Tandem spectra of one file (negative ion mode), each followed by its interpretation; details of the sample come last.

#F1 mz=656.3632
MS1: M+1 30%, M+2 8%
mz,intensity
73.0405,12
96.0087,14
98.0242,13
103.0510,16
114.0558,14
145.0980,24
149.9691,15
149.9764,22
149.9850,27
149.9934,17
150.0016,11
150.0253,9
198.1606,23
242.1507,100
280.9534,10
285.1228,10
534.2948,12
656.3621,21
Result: No formula scored well. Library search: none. Elutes at 6.0 min. Energy setting: 35.

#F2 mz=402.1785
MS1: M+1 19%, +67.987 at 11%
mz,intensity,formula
63.0606,13,
72.0618,11,
74.0245,83,C2H4NO2-
77.9182,13,
87.0561,100,C3H7N2O-
89.0755,11,
145.8854,11,
198.0887,18,C8H12N3O3-
199.1146,14,
201.9289,10,
229.1310,19,
239.0828,13,C14H11N2O2- loss of C5H13N3O3
242.9668,11,
249.0443,10,
273.1198,14,C10H17N4O5- loss of C9H7N
397.0385,14,
402.1783,60,C19H24N5O5- precursor
Result: Ion formula probably C19H24N5O5-. Elutes at 6.0 min. Energy setting: 35.

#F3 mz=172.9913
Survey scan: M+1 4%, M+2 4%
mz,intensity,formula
79.9571,15,
93.0343,100,C6H5O- loss of SO3
172.9911,16,C6H5O4S- precursor
Result: Tentatively Phenylsulfate, O=S(=O)(O)Oc1ccccc1 or a related isomer (C6H6O4S, [M-H]-). Likely class: Organic sulfuric acids and derivatives. Elutes at 6.1 min. Energy setting: 35.
Ranked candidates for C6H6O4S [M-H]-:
  48% Phenylsulfate, O=S(=O)(O)Oc1ccccc1
  10% O-phenolsulfonic acid, O=S(=O)(O)c1ccccc1O
  4% Phenolsulfonic acid, O=S(=O)(O)c1ccc(O)cc1
  38% something else

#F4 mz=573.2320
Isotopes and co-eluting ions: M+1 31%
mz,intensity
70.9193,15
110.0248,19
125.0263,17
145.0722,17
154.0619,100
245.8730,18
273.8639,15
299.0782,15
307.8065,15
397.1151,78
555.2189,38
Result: Neutral losses: H2O to 555.2189. No formula scored well. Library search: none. Elutes at 6.2 min. Energy setting: 35.

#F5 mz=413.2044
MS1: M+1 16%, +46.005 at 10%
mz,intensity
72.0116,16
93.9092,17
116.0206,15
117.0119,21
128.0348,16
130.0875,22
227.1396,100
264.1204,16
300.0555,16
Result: Tentative formulas, best first: C18H29N4O7- (53% of fragment height). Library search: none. Elutes at 6.3 min. Energy setting: 35.

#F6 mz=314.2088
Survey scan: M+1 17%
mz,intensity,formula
53.9577,13,
88.0400,22,C3H6NO2-
100.0852,11,
111.0195,15,C4H3N2O2-
114.0558,52,C5H8NO2-
115.0875,13,C5H11N2O- loss of C10H17NO3
116.0714,100,C5H10NO2- loss of C10H18N2O2
148.8554,13,
150.8982,12,
197.0891,13,
197.1286,16,C10H17N2O2- loss of C5H11NO2
230.2520,13,
230.8688,13,
270.2173,15,C14H28N3O2- loss of CO2
314.2086,36,C15H28N3O4- precursor
Result: Ion formula probably C15H28N3O4-. Elutes at 6.4 min. Energy setting: 35.
Ranked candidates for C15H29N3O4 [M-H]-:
  44% CC(C)C(N)C(=O)NC(C(=O)NC(C(=O)O)C(C)C)C(C)C
  56% something else

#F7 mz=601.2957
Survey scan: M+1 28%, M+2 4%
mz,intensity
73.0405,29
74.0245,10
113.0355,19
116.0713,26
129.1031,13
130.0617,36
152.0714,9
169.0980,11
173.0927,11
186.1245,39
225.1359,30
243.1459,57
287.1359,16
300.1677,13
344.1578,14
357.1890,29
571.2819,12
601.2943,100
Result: No formula scored well. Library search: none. Elutes at 6.5 min. Energy setting: 35.

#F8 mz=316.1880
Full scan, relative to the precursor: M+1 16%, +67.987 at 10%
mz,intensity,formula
53.9539,10,
69.0545,11,
109.8761,11,
111.0199,13,C4H3N2O2-
112.9854,90,
115.9873,10,
116.0716,24,C5H10NO2-
130.0870,100,C6H12NO2- loss of C8H14N2O3
151.8217,11,
185.1658,47,C10H21N2O- loss of C4H5NO4
227.8972,12,
240.2148,11,
242.1877,11,C12H24N3O2- loss of C2H2O3
298.1415,12,
314.3110,12,
316.1868,54,C14H26N3O5- precursor
Result: Ion formula probably C14H26N3O5-. Elutes at 6.6 min. Energy setting: 35.
Ranked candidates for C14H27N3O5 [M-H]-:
  16% Ser-Val-Leu, CC(C)CC(NC(=O)C(NC(=O)C(N)CO)C(C)C)C(=O)O
  9% Ser-Val-Ile, CCC(C)C(NC(=O)C(NC(=O)C(N)CO)C(C)C)C(=O)O
  75% something else

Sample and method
Organism: Homo sapiens
Mass spectrometer: Thermo Fusion Tribrid Orbitrap
Preparation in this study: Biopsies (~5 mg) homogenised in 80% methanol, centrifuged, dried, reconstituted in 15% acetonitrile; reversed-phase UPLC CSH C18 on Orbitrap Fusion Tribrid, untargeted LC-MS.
Material: colon biopsy
Clinical group: non-IBD control
Treatment: none (non-IBD control)
Sample: factor: Control; chromatography: Reversed phase; ACQUITY UPLC CSH C18 (100 x 1 mm, 1.7 um)
Dataset: Assessment of the effects of Faecal microbiota transplantation with anti-inflammatory diet (FMT-AID) on mucosal metabolome in patients with ulcerative colitis.
